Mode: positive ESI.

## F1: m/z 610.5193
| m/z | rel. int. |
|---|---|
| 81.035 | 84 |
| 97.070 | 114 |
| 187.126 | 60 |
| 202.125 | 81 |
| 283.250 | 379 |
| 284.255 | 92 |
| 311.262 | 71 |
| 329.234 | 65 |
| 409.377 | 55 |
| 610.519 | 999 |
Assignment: No formula scored well. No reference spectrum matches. Retention time: 8.5 min.

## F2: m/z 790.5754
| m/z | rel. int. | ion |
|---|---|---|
| 86.062 | 87 |  |
| 146.958 | 235 |  |
| 184.053 | 823 |  |
| 585.521 | 125 |  |
| 607.506 | 255 |  |
| 608.507 | 105 |  |
| 731.501 | 999 | C43H72O7P+ loss of C3H9N |
| 732.502 | 465 |  |
| 733.509 | 155 |  |
| 790.575 | 598 | precursor |
Assignment: Best ion formula, uncertain: C46H81NO7P+. This spectrum alone may not be enough to confirm it. Retention time: 7.7 min.

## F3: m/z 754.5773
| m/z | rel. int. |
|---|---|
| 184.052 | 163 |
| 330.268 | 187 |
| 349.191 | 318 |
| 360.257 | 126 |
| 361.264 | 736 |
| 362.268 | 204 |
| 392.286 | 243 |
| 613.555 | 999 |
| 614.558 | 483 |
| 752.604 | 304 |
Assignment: Best ion formula, uncertain: C43H81NO7P+. Retention time: 8.9 min.

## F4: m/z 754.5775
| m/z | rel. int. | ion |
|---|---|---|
| 184.052 | 219 |  |
| 196.053 | 120 |  |
| 307.290 | 136 |  |
| 330.270 | 164 |  |
| 349.190 | 311 |  |
| 361.265 | 939 |  |
| 392.289 | 238 |  |
| 613.555 | 999 | C41H73O3+ |
| 614.557 | 474 |  |
| 752.607 | 311 |  |
Assignment: Best ion formula, uncertain: C43H81NO7P+. Retention time: 8.9 min.

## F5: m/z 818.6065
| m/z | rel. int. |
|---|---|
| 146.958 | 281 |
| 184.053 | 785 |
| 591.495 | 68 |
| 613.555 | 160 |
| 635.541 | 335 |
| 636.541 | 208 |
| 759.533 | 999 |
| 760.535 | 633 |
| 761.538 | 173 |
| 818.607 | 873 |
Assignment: Precursor loses C3H9N to 759.533. No formula scored well. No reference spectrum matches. Retention time: 8.0 min.

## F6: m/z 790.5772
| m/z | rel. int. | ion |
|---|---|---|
| 128.117 | 105 |  |
| 146.957 | 338 |  |
| 184.053 | 999 |  |
| 585.529 | 170 | C42H67N+• |
| 607.507 | 223 |  |
| 608.508 | 147 |  |
| 731.500 | 918 | C43H72O7P+ loss of C3H9N |
| 732.507 | 510 | C43H73O7P+• |
| 733.503 | 101 |  |
| 790.576 | 646 | precursor |
Assignment: Best ion formula, uncertain: C46H81NO7P+. This spectrum alone may not be enough to confirm it. Retention time: 8.1 min.

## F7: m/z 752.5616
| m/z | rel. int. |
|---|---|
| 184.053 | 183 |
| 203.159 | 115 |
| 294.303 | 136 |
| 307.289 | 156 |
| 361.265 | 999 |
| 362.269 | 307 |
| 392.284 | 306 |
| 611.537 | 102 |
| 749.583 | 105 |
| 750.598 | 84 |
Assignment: No formula scored well. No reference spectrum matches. Retention time: 8.0 min.

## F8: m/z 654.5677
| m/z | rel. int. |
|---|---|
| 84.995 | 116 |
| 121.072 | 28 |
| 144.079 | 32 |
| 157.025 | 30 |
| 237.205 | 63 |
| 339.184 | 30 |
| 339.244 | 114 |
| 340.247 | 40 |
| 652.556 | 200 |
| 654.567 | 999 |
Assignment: No formula scored well. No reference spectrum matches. Retention time: 8.4 min.

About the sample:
MS platform: maXis
Study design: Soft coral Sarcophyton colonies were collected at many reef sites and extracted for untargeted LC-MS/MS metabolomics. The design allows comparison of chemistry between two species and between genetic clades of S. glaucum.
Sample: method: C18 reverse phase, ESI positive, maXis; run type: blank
Title: Sarcophyton coral samples from Palau
Repository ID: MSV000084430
